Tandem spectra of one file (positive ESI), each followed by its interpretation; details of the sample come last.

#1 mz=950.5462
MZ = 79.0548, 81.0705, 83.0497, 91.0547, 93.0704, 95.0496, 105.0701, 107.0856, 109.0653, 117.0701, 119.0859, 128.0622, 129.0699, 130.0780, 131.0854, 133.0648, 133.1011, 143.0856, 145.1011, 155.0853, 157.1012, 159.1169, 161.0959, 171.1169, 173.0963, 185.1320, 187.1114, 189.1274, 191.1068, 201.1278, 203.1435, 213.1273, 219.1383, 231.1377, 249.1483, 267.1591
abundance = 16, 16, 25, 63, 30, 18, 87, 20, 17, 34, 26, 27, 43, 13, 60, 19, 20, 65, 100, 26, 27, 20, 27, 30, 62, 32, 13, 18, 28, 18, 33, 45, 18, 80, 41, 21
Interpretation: By mass alone: 171.1169 C13H15+, 161.0959 C11H13O+, 159.1169 C12H15+, 157.1012 C12H13+, 155.0853 C12H11+, 145.1011 C11H13+, 143.0856 C11H11+, 133.1011 C10H13+, 131.0854 C10H11+, 129.0699 C10H9+, 119.0859 C9H11+, 117.0701 C9H9+, 109.0653 C7H9O+, 107.0856 C8H11+, 105.0701 C8H9+, 95.0496 C6H7O+, 93.0704 C7H9+, 91.0547 C7H7+, 83.0497 C5H7O+, 79.0548 C6H7+. CE 27.5.

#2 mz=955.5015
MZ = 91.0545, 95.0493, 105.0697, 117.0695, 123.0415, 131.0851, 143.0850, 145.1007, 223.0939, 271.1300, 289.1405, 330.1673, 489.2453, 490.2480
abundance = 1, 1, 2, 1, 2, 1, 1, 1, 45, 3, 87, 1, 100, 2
ann = -, -, -, -, -, -, -, -, C10H16NaO4+, -, C15H22NaO4+, -, C25H38NaO8+, -
Interpretation: Best ion formula, uncertain: C50H76NaO16+. Estimated probability 0.81. CE 27.5.

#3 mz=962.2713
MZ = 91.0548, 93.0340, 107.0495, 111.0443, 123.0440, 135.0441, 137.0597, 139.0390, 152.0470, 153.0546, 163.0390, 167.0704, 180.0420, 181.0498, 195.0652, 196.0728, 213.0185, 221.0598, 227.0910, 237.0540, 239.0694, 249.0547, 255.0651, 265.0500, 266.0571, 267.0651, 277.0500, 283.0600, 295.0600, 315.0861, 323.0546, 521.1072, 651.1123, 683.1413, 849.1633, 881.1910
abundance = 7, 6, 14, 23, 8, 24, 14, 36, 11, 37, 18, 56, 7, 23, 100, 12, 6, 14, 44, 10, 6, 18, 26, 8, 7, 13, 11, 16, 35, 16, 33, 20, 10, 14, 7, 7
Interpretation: By mass alone: 153.0546 C8H9O3+, 139.0390 C7H7O3+, 123.0440 C7H7O2+, 111.0443 C6H7O2+, 107.0495 C7H7O+, 93.0340 C6H5O+, 91.0548 C7H7+. CE 27.5.

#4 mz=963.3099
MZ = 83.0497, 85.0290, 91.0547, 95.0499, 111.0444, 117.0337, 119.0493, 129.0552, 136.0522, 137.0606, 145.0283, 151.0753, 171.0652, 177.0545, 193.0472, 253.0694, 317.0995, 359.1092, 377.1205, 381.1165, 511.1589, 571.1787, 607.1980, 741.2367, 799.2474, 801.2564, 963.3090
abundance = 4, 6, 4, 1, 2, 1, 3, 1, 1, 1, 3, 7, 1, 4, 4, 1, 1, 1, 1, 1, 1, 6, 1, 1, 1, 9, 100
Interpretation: Precursor loses C6H10O5 to 801.2564. By mass alone: 171.0652 C8H11O4+, 129.0552 C6H9O3+, 111.0444 C6H7O2+, 91.0547 C7H7+, 85.0290 C4H5O2+, 83.0497 C5H7O+. CE 27.5.

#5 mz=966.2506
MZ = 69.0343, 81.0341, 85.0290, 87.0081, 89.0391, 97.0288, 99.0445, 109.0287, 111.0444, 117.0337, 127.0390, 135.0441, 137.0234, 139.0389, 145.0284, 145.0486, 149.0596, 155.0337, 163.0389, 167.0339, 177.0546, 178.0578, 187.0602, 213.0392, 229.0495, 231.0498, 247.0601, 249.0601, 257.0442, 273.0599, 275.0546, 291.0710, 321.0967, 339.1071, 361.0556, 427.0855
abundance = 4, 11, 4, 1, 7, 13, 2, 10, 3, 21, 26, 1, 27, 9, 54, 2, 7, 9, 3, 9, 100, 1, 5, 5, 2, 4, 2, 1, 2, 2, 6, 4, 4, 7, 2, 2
ann = C4H5O+, C5H5O+, C4H5O2+, -, C7H5+, C5H5O2+, -, C6H5O2+, -, C8H5O+, C6H7O3+, -, C7H5O3+, C7H7O3+, C9H5O2+, -, C9H9O2+, C7H7O4+, -, C8H7O4+, C10H9O3+, -, C8H11O5+, C9H9O6+, -, C9H11O7+, -, -, -, -, C14H11O6+, C11H15O9+, C16H17O7+, C16H19O8+, -, -
Interpretation: C42H48NO25+; most likely C42H44O25 as [M+NH4]+. No structure assigned. Estimated probability 0.75. CE 27.5.

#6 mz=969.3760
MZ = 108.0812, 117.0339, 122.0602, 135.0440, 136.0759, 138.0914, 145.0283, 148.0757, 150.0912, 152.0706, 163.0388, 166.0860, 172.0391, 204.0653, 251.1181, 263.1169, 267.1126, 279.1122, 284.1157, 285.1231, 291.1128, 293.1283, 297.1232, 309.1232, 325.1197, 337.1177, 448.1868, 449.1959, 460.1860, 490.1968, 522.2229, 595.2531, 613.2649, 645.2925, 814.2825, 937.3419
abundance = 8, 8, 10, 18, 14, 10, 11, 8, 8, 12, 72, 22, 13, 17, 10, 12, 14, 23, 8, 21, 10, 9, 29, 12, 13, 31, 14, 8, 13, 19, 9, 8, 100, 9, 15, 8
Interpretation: By mass alone: 152.0706 C8H10NO2+, 150.0912 C9H12NO+, 138.0914 C8H12NO+, 136.0759 C8H10NO+, 122.0602 C7H8NO+, 108.0812 C7H10N+. CE 27.5.

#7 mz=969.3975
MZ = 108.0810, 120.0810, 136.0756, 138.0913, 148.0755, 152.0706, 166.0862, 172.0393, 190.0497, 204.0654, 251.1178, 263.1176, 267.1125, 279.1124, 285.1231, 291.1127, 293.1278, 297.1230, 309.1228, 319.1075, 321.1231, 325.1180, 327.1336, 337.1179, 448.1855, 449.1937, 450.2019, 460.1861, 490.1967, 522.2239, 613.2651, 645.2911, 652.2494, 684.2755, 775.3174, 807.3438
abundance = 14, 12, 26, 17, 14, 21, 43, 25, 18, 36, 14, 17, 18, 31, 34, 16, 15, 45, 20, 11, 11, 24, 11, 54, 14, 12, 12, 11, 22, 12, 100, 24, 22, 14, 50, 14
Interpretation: Precursor loses C6H10O5 to 807.3438, C12H20O10 to 645.2911. By mass alone: 152.0706 C8H10NO2+, 148.0755 C9H10NO+, 138.0913 C8H12NO+, 136.0756 C8H10NO+, 120.0810 C8H10N+, 108.0810 C7H10N+. CE 27.5.

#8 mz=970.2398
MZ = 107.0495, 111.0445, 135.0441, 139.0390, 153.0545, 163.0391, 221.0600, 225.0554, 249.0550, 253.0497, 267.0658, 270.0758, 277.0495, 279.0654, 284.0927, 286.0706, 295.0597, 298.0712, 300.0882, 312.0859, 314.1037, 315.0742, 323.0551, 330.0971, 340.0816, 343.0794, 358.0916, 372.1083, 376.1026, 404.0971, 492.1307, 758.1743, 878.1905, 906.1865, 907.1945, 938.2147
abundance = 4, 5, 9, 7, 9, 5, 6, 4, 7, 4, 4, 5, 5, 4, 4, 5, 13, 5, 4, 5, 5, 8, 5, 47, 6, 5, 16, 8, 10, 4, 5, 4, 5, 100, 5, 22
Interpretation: Precursor loses CH4O to 938.2147. By mass alone: 153.0545 C8H9O3+, 139.0390 C7H7O3+, 111.0445 C6H7O2+. CE 27.5.

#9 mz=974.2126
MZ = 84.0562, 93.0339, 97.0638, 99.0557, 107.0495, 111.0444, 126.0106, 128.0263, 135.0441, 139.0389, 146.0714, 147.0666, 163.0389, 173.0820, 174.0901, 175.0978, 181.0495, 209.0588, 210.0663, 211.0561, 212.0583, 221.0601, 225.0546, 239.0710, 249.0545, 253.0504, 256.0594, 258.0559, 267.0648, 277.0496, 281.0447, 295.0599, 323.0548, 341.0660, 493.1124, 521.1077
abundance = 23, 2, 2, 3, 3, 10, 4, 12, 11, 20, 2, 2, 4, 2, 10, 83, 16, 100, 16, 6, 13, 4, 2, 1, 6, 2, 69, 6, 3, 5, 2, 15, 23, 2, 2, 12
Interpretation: By mass alone: 139.0389 C7H7O3+, 111.0444 C6H7O2+, 84.0562 C3H6N3+. CE 27.5.

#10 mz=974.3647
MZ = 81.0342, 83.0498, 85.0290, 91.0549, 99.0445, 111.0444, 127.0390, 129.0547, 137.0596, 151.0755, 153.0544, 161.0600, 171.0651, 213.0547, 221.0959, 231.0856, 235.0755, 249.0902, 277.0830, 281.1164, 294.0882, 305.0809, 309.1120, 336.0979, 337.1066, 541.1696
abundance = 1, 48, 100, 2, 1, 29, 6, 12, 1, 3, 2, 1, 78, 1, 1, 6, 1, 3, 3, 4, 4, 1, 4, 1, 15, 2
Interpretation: By mass alone: 129.0547 C6H9O3+, 127.0390 C6H7O3+, 111.0444 C6H7O2+, 85.0290 C4H5O2+, 83.0498 C5H7O+. CE 27.5.

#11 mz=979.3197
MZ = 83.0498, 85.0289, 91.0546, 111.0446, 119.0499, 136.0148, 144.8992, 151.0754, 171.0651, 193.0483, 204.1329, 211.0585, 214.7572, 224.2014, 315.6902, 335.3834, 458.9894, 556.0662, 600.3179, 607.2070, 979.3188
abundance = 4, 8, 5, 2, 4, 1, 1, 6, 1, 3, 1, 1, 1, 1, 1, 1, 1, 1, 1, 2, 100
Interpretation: By mass alone: 111.0446 C6H7O2+, 91.0546 C7H7+, 85.0289 C4H5O2+. CE 27.5.

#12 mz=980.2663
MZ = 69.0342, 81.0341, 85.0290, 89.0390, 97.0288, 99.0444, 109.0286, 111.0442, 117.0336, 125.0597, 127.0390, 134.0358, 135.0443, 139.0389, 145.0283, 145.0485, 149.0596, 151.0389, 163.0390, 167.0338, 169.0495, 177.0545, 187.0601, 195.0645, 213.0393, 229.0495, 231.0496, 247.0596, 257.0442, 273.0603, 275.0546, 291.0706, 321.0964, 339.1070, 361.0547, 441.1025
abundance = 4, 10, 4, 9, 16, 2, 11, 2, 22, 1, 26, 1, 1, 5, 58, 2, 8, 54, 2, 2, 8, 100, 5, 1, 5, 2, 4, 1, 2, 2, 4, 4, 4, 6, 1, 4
ann = C4H5O+, C5H5O+, -, C7H5+, C5H5O2+, -, C6H5O2+, -, C8H5O+, -, C6H7O3+, -, -, C7H7O3+, C9H5O2+, -, C9H9O2+, C8H7O3+, -, -, C8H9O4+, C10H9O3+, C8H11O5+, -, C9H9O6+, -, -, -, -, -, C14H11O6+, C11H15O9+, C16H17O7+, C16H19O8+, -, C19H21O12+
Interpretation: C43H50NO25+; most likely C43H46O25 as [M+NH4]+. No structure assigned. Likely class: Flavonoids. Estimated probability 0.83. CE 27.5.

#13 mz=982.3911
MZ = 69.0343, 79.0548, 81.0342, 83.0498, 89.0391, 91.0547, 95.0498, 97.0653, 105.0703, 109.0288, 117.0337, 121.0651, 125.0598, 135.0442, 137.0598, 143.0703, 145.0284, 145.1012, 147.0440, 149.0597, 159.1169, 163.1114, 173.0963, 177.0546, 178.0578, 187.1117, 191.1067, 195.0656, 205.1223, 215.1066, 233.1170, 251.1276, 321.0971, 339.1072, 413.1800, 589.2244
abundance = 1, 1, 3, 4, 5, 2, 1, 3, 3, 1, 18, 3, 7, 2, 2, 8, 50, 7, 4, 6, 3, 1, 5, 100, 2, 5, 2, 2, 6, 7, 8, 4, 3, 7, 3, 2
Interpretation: By mass alone: 145.1012 C11H13+, 143.0703 C7H11O3+, 125.0598 C7H9O2+, 89.0391 C7H5+. CE 27.5.

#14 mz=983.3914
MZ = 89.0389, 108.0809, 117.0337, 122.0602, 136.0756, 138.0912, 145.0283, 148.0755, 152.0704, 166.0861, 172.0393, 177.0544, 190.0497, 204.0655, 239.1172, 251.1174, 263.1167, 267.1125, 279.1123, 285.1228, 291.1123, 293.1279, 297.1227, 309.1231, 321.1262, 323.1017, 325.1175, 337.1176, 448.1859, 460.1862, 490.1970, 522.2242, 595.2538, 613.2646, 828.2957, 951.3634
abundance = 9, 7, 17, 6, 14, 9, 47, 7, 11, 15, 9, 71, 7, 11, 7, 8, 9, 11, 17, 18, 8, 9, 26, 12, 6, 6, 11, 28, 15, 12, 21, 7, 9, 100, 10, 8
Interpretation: By mass alone: 152.0704 C8H10NO2+, 148.0755 C9H10NO+, 138.0912 C8H12NO+, 136.0756 C8H10NO+, 122.0602 C7H8NO+, 108.0809 C7H10N+, 89.0389 C7H5+. CE 27.5.

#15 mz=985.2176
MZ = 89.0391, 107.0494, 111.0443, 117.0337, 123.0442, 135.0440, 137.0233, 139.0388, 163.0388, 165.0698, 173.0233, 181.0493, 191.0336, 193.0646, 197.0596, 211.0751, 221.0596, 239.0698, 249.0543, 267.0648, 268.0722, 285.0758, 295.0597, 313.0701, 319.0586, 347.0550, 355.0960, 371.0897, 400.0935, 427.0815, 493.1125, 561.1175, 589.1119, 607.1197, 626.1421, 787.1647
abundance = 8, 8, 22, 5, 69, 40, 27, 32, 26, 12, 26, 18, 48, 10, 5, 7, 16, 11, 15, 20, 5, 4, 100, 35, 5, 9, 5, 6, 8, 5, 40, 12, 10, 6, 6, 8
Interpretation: By mass alone: 139.0388 C7H7O3+, 123.0442 C7H7O2+, 111.0443 C6H7O2+, 107.0494 C7H7O+, 89.0391 C7H5+. CE 27.5.
